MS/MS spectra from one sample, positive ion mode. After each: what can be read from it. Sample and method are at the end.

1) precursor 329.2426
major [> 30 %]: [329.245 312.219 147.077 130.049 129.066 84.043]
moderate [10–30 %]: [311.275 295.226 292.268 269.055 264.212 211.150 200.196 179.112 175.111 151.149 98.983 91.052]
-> Likely formula C17H32N2O4 ([M+H]+, ion C17H33N2O4+). Likely class: Carboxylic acids and derivatives. Confidence 0.81. It comes off at 4.9 min.
Peak formulas, by exact mass: 329.245: C17H33N2O4+ (precursor) | 312.219: C17H30NO4+ (loss of NH3) | 175.111: C12H15O+ (loss of C5H18N2O3) | 151.149: C11H19+ (loss of C6H14N2O4) | 147.077: C5H11N2O3+ (loss of C12H22O) | 130.049: C5H8NO3+ (loss of C12H25NO) | 129.066: C5H9N2O2+ | 84.043: C4H6NO+
Ranked candidates for C17H32N2O4 [M+H]+: 5-amino-2-(dodecanoylamino)-5-oxopentanoic acid, CCCCCCCCCCCC(=O)NC(CCC(N)=O)C(=O)O (0.17) | not listed (0.83)

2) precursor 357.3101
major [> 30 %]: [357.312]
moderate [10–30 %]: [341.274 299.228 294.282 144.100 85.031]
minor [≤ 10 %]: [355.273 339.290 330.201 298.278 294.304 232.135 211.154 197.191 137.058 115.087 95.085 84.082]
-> Composition C20H41N2O3+; not identified further. A better scan would help confirm this. It comes off at 5.2 min.

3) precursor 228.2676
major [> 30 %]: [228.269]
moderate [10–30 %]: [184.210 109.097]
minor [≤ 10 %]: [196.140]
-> Ion formula probably C15H34N+. It comes off at 5.1 min.

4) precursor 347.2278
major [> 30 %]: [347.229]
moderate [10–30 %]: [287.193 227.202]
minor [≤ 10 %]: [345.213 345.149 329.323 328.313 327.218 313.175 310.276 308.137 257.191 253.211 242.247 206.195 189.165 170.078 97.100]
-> Ion formula probably C18H32N2NaO3+. Another ion of the same compound would help confirm this. It comes off at 5.0 min.

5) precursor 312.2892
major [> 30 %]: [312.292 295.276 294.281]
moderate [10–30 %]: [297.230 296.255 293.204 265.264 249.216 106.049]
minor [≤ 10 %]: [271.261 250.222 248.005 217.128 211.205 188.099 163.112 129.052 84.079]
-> Composition C19H38NO2+; not identified further. It comes off at 5.1 min.

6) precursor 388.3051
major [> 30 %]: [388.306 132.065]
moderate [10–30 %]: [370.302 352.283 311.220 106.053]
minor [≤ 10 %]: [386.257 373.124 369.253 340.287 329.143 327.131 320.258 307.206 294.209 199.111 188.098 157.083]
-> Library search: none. No formula scored well. Losses from the precursor: 2 H2O to 352.283. Small ions: 132.065 C5H10NO3+. It comes off at 5.0 min.

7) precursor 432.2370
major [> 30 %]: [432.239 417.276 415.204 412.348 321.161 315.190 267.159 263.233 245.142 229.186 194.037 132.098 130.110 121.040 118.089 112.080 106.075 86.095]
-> Composition C24H34NO6+; not identified further. A better scan would help confirm this. Some main peaks are unassigned, so the spectrum may be mixed. It comes off at 5.3 min.

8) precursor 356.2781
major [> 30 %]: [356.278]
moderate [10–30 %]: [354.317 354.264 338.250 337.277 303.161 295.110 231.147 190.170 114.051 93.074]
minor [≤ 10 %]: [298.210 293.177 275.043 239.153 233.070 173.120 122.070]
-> Ion formula probably C20H38NO4+. It comes off at 5.1 min.

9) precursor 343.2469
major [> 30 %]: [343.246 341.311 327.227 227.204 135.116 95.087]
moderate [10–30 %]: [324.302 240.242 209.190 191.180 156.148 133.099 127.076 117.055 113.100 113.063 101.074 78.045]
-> Ion formula probably C19H35O5+. A better scan would help confirm this. Some main peaks are unassigned, so the spectrum may be mixed. It comes off at 5.2 min.

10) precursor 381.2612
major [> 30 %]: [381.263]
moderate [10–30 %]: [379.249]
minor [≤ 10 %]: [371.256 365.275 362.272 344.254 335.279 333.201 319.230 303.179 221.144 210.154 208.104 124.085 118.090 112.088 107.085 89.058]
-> Ion formula probably C22H37O5+. A better scan would help confirm this. It comes off at 5.1 min.

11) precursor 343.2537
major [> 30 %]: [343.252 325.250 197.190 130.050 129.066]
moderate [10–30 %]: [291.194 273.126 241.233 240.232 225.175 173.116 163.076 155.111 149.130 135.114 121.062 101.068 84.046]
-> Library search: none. No formula scored well. Small ions: 130.050 C5H8NO3+, 84.046 C4H6NO+. Often a marker: 84.046 (glutamate or glutamine fragment); isomers are possible. It comes off at 5.2 min.

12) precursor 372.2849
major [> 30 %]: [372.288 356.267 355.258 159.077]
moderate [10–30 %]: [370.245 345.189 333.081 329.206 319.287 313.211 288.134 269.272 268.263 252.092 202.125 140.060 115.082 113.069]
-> Likely formula C19H37N3O4 ([M+H]+, ion C19H38N3O4+). Likely class: Carboxylic acids and derivatives. Confidence 0.84. It comes off at 5.2 min.
Peak formulas, by exact mass: 372.288: C19H38N3O4+ (precursor) | 355.258: C19H35N2O4+ (loss of NH3) | 313.211: C16H29N2O4+ (loss of C3H9N) | 268.263: C17H34NO+ (loss of C2H4N2O3) | 159.077: C6H11N2O3+

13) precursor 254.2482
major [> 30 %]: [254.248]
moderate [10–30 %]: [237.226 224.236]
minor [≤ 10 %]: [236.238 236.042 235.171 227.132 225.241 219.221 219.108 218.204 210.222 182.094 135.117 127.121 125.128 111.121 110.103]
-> Ion formula probably C16H32NO+. It comes off at 5.0 min.

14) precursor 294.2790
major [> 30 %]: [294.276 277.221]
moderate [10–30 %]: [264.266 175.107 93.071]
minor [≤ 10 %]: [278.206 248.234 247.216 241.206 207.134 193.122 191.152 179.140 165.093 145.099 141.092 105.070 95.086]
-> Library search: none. No formula scored well. Small ions: 95.086 C7H11+, 93.071 C7H9+. It comes off at 5.1 min.

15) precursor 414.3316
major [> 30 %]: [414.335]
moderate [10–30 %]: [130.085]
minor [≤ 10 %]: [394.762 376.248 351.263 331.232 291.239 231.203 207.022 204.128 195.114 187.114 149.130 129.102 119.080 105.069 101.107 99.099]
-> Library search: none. Tentative formulas, best first: C22H44N3O4+ 0.13. Small ions: 119.080 C4H11N2O2+, 101.107 C5H13N2+. It comes off at 5.0 min.

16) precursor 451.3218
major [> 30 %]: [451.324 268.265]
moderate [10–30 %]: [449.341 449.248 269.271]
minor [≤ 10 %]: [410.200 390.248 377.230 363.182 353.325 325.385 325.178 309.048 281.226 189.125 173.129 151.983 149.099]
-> Ion formula probably C22H47N2O5S+. A better scan would help confirm this. Confidence 0.72. It comes off at 5.2 min.
Peak formulas, by exact mass: 451.324: C22H47N2O5S+ (precursor) | 325.178: C13H29N2O5S+ (loss of C9H18) | 268.265: C17H34NO+ (loss of C5H13NO4S) | 173.129: C8H17N2O2+ | 149.099: C7H17OS+
Ranked candidates for C22H46N2O5S [M+H]+: CCCCCCCCCCCCCC(=O)NCCC[N+](C)(C)CC(O)CS(=O)(=O)[O-] (0.24) | not listed (0.76)

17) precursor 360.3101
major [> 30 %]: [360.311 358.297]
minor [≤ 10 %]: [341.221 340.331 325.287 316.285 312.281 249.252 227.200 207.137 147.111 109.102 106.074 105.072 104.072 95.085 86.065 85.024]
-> Ion formula probably C20H42NO4+. It comes off at 5.2 min.

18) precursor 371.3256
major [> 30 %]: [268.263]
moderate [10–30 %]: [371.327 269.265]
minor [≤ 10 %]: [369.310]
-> Ion formula probably C21H43N2O3+. Confidence 0.77. It comes off at 5.3 min.
Peak formulas, by exact mass: 371.327: C21H43N2O3+ (precursor) | 268.263: C17H34NO+ (loss of C4H9NO2)

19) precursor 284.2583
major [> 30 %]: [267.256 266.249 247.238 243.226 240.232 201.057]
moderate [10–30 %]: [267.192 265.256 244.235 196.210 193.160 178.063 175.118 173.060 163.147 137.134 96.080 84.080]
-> Composition C17H34NO2+; not identified further. Some main peaks are unassigned, so the spectrum may be mixed. It comes off at 4.9 min.

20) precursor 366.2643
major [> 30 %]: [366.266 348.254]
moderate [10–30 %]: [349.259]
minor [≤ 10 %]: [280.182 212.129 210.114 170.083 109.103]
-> Ion formula probably C21H36NO4+. A better scan would help confirm this. Confidence 0.89. It comes off at 5.0 min.
Peak formulas, by exact mass: 366.266: C21H36NO4+ (precursor) | 348.254: C21H34NO3+ (loss of H2O) | 212.129: C11H18NO3+ (loss of C10H18O) | 210.114: C11H16NO3+ (loss of C10H20O)

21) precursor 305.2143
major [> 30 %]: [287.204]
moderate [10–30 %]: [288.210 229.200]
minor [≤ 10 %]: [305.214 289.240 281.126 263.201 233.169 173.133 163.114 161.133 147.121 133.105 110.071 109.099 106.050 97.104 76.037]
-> Ion formula probably C16H33O3S+. Confidence 0.58. It comes off at 5.0 min.
Peak formulas, by exact mass: 305.214: C16H33O3S+ (precursor) | 287.204: C16H31O2S+ (loss of H2O) | 229.200: C14H29S+ (loss of C2H4O3) | 173.133: C13H17+ (loss of C3H16O3S) | 163.114: C8H19OS+ (loss of C8H14O2) | 161.133: C12H17+ (loss of C4H16O3S) | 147.121: C8H19S+ (loss of C8H14O3) | 133.105: C7H17S+ (loss of C9H16O3)

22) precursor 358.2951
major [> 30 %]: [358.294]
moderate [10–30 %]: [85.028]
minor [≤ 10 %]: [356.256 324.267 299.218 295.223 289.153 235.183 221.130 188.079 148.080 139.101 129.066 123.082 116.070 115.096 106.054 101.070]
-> Ion formula probably C20H40NO4+. A better scan would help confirm this. It comes off at 5.2 min.

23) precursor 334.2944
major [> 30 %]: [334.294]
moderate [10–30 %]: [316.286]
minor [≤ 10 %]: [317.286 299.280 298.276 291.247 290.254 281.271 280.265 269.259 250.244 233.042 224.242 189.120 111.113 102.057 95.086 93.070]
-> Ion formula probably C18H40NO4+. Confidence 0.84. It comes off at 5.0 min.
Peak formulas, by exact mass: 334.294: C18H40NO4+ (precursor) | 316.286: C18H38NO3+ (loss of H2O) | 298.276: C18H36NO2+ (loss of 2 H2O) | 280.265: C18H34NO+ (loss of 3 H2O) | 95.086: C7H11+ | 93.070: C7H9+

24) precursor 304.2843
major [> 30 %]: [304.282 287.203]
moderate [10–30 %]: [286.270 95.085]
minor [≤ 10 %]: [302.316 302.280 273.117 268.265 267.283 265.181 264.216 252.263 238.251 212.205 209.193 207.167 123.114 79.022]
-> Ion formula probably C17H38NO3+. A better scan would help confirm this. It comes off at 5.1 min.

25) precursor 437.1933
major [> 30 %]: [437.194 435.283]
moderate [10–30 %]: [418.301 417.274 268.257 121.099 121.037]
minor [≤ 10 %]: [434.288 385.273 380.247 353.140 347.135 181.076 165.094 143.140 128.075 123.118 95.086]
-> Ion formula probably C24H30NaO6+. A better scan would help confirm this. Some main peaks are unassigned, so the spectrum may be mixed. It comes off at 5.2 min.

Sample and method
Organism or sample type: Homo sapiens
Mass spectrometer: maXis
Preparation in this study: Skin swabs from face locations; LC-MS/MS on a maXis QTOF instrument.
Time: day 14, 4 hours after use
Treatment: Colgate facial cleanser
Material: facial skin swab
Data set: Colgate facial cleanser longitudinal study Skin samples
